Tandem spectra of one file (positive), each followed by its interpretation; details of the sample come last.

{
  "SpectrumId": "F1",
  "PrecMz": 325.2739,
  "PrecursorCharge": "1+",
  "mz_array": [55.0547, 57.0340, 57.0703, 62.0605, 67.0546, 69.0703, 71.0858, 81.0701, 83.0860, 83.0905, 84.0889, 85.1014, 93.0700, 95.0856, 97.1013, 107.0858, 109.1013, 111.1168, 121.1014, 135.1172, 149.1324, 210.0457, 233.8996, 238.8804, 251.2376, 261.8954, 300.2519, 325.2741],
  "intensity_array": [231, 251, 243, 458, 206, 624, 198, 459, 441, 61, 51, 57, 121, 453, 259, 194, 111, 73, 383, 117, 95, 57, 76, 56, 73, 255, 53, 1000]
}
C20H37O3+; most likely C20H38O4 as [M+H-H2O]+. No structure assigned. Likely class: Glycerolipids. (p = 0.88). Retention 7.5 min.
Annotated peaks: 325.2741: C20H37O3+ (precursor) | 251.2376: C17H31O+ (loss of C3H6O2) | 149.1324: C11H17+ | 135.1172: C10H15+ | 121.1014: C9H13+ | 111.1168: C8H15+ | 109.1013: C8H13+ | 107.0858: C8H11+ | 97.1013: C7H13+ | 95.0856: C7H11+ | 93.0700: C7H9+ | 85.1014: C6H13+ | 83.0860: C6H11+ | 81.0701: C6H9+ | 71.0858: C5H11+ | 69.0703: C5H9+ | 67.0546: C5H7+ | 57.0703: C4H9+ | 57.0340: C3H5O+ | 55.0547: C4H7+

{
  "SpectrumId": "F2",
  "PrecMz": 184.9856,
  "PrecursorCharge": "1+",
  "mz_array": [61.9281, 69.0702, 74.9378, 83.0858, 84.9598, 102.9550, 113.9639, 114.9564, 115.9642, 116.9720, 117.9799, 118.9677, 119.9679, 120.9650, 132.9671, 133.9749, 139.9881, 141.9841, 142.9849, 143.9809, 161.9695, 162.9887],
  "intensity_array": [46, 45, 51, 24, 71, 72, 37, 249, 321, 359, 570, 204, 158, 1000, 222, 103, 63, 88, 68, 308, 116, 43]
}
Likely inorganic or metal-containing ion. (p = 0.80). Retention 7.5 min.

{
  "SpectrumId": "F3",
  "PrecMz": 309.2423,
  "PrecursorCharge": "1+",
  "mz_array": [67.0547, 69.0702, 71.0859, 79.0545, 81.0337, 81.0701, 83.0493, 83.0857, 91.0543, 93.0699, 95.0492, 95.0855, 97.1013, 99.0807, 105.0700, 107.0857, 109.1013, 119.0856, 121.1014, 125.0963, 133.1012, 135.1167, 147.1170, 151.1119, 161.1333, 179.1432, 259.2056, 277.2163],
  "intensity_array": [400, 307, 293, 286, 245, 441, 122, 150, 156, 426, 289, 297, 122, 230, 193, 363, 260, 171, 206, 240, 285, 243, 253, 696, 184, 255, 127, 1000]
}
Likely the lipid FA 18:3;O methyl ester (C19H32O3, [M+H]+). (p = 0.75). Retention 7.5 min.
Annotated peaks: 277.2163: C18H29O2+ (loss of CH4O) | 259.2056: C18H27O+ (loss of CH6O2) | 179.1432: C12H19O+ | 161.1333: C12H17+ | 151.1119: C10H15O+ | 147.1170: C11H15+ | 135.1167: C10H15+ | 133.1012: C10H13+ | 125.0963: C8H13O+ | 121.1014: C9H13+ | 119.0856: C9H11+ | 109.1013: C8H13+ | 107.0857: C8H11+ | 105.0700: C8H9+ | 99.0807: C6H11O+ | 97.1013: C7H13+ | 95.0855: C7H11+ | 95.0492: C6H7O+ | 93.0699: C7H9+ | 91.0543: C7H7+ | 83.0857: C6H11+ | 83.0493: C5H7O+ | 81.0701: C6H9+ | 81.0337: C5H5O+ | 79.0545: C6H7+ | 71.0859: C5H11+ | 69.0702: C5H9+ | 67.0547: C5H7+

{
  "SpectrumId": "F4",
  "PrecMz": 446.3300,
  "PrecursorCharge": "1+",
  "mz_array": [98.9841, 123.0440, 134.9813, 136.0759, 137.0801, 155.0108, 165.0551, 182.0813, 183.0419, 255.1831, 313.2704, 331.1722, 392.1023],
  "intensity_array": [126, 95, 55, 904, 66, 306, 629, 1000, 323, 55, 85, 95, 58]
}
Fragments with one fitting formula: 136.0759 C8H10NO+, 123.0440 C7H7O2+. Commonly read as 136.0759 (tyrosine immonium), though other structures fit. Formula candidates: C24H48NO4S+ (54% of fragment height). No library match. Retention 7.5 min.

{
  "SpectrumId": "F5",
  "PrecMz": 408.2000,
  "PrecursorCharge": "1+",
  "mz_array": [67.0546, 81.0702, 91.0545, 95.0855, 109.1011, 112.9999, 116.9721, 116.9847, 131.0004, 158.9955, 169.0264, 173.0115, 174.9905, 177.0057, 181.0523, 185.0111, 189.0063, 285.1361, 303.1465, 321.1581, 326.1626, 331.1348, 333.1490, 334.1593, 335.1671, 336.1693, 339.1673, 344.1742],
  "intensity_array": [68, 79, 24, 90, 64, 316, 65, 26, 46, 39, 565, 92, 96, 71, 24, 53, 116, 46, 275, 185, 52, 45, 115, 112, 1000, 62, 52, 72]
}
Fragments with one fitting formula: 109.1011 C8H13+, 95.0855 C7H11+, 81.0702 C6H9+, 67.0546 C5H7+. No formula scored well. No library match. Retention 7.5 min.

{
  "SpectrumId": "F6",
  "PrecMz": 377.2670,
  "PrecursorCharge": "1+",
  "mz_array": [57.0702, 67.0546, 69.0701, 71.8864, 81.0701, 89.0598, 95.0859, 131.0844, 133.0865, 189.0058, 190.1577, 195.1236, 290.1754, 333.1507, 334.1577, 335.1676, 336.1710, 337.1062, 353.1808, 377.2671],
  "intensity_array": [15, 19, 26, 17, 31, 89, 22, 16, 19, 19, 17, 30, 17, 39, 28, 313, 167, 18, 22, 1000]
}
Composition C21H38NaO4+; not identified further. Another ion of the same compound would help confirm this. Retention 7.5 min.

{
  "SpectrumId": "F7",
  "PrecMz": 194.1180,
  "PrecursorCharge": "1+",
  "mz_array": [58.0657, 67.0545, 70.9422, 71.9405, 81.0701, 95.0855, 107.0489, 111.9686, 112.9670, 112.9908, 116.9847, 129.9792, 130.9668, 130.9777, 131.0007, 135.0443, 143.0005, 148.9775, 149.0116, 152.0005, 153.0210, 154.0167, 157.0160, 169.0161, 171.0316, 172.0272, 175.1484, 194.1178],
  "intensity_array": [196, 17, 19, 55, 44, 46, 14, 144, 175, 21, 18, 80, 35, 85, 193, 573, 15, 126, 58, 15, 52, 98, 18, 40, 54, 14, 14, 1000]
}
C11H16NO2+; most likely C11H15NO2 as [M+H]+. No structure assigned. Retention 7.5 min.

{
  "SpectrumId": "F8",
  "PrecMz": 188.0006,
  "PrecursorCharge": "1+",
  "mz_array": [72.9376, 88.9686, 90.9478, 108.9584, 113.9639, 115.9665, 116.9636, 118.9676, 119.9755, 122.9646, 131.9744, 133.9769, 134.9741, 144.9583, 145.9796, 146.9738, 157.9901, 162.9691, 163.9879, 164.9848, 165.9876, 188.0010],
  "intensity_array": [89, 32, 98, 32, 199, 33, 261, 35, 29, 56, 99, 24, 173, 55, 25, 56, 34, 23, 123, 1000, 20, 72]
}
Likely inorganic or metal-containing ion. (p = 0.80). Retention 7.5 min.

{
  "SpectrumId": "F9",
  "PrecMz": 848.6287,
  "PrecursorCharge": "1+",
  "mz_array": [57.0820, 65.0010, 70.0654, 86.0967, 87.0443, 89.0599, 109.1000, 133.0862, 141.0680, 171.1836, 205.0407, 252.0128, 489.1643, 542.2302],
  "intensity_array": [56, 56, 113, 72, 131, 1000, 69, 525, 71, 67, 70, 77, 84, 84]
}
C42H90NO15+; most likely C42H86O15 as [M+NH4]+. No structure assigned. This scan alone may not settle the call. (p = 0.73). Retention 7.5 min.
Candidates for C42H86O15 [M+NH4]+, with the chance of each: CCCCCCCCCCCCCCOCCOCCOCCOCCOCCOCCOCCOCCOCCOCCOCCOCCOCCOCCO: 34% | none of these: 66%
Annotated peaks: 133.0862: C6H13O3+ | 89.0599: C4H9O2+ | 87.0443: C4H7O2+

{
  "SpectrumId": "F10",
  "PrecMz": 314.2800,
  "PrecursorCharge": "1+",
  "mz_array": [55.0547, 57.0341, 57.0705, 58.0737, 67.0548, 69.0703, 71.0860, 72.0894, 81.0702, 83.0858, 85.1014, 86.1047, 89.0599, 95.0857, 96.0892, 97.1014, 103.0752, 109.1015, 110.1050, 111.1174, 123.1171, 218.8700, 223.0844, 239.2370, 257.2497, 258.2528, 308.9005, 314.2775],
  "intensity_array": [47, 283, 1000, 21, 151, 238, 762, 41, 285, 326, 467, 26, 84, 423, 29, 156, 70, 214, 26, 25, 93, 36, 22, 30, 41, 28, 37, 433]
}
Fragments with one fitting formula: 123.1171 C9H15+, 109.1015 C8H13+, 103.0752 C5H11O2+, 97.1014 C7H13+, 95.0857 C7H11+, 89.0599 C4H9O2+, 85.1014 C6H13+, 83.0858 C6H11+, 81.0702 C6H9+, 71.0860 C5H11+, 69.0703 C5H9+, 67.0548 C5H7+, 57.0705 C4H9+, 57.0341 C3H5O+. Formula candidates: C17H36N3O2+ (91% of fragment height). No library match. Retention 7.6 min.

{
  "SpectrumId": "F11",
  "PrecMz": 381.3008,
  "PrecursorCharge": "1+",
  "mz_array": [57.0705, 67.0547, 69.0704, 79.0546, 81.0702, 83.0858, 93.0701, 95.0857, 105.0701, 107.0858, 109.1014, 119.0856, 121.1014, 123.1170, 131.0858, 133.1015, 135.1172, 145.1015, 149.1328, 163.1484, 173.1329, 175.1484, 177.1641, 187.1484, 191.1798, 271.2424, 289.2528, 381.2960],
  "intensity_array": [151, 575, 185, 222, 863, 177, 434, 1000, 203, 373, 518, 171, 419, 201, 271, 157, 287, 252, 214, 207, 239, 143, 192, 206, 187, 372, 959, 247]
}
C23H41O4+; most likely C23H40O4 as [M+H]+. No structure assigned. Likely class: Glycerolipids. (p = 0.97). Retention 7.6 min.
Annotated peaks: 381.2960: C23H41O4+ (precursor) | 289.2528: C20H33O+ (loss of C3H8O3) | 271.2424: C20H31+ | 191.1798: C14H23+ | 187.1484: C14H19+ | 177.1641: C13H21+ | 175.1484: C13H19+ | 173.1329: C13H17+ | 163.1484: C12H19+ | 149.1328: C11H17+ | 145.1015: C11H13+ | 135.1172: C10H15+ | 133.1015: C10H13+ | 131.0858: C10H11+ | 123.1170: C9H15+ | 121.1014: C9H13+ | 119.0856: C9H11+ | 109.1014: C8H13+ | 107.0858: C8H11+ | 105.0701: C8H9+ | 95.0857: C7H11+ | 93.0701: C7H9+ | 83.0858: C6H11+ | 81.0702: C6H9+ | 79.0546: C6H7+ | 69.0704: C5H9+ | 67.0547: C5H7+ | 57.0705: C4H9+

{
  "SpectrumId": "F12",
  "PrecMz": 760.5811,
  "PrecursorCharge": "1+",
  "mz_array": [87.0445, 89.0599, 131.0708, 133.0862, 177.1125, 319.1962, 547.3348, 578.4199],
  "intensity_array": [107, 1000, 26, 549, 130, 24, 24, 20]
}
Tentatively CCCCCCCCCCCCCCOCCOCCOCCOCCOCCOCCOCCOCCOCCOCCOCCOCCO or a related isomer (C38H78O13, [M+NH4]+). Likely class: Organooxygen compounds. (p = 0.65). Retention 7.6 min.
Candidates for C38H78O13 [M+NH4]+, with the chance of each: CCCCCCCCCCCCCCOCCOCCOCCOCCOCCOCCOCCOCCOCCOCCOCCOCCO: 65% | none of these: 35%
Annotated peaks: 177.1125: C8H17O4+ | 133.0862: C6H13O3+ | 89.0599: C4H9O2+ | 87.0445: C4H7O2+

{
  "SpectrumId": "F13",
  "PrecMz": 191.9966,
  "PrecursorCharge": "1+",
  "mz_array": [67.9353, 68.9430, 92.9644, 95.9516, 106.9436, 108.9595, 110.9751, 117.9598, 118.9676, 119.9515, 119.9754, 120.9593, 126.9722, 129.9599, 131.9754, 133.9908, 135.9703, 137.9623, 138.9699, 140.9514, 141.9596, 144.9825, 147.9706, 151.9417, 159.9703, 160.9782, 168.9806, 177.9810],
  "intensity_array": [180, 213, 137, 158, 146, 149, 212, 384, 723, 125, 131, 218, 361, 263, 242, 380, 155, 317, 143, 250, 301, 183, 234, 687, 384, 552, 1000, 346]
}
Likely inorganic or metal-containing ion. (p = 0.80). Retention 7.6 min.

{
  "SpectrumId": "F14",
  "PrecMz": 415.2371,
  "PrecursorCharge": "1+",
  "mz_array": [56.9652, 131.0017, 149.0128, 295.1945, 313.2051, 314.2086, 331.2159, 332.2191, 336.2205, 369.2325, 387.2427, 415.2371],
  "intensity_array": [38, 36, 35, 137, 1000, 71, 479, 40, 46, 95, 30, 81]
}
Formula candidates: C18H41O6P2+ (88% of fragment height); C19H35N4O4S+ (84% of fragment height). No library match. Retention 7.6 min.

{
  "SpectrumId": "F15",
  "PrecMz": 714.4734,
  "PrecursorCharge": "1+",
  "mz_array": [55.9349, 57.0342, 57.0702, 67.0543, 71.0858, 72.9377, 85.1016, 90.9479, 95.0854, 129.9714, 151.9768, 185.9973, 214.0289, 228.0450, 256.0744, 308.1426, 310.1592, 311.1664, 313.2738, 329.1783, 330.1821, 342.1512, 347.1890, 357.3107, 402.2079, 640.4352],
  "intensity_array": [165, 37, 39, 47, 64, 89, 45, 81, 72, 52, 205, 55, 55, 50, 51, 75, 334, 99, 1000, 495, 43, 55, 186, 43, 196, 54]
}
Fragments with one fitting formula: 95.0854 C7H11+, 71.0858 C5H11+. No formula scored well. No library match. Retention 7.6 min.

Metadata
Organism: Mus musculus
Instrument: Q Exactive
Study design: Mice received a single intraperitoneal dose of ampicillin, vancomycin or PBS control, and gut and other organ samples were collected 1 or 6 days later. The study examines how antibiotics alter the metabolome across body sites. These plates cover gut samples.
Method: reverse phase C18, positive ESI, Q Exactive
Extract: methanol-water (1:1)
Project: ABX 3D Mouse Plates 1-16
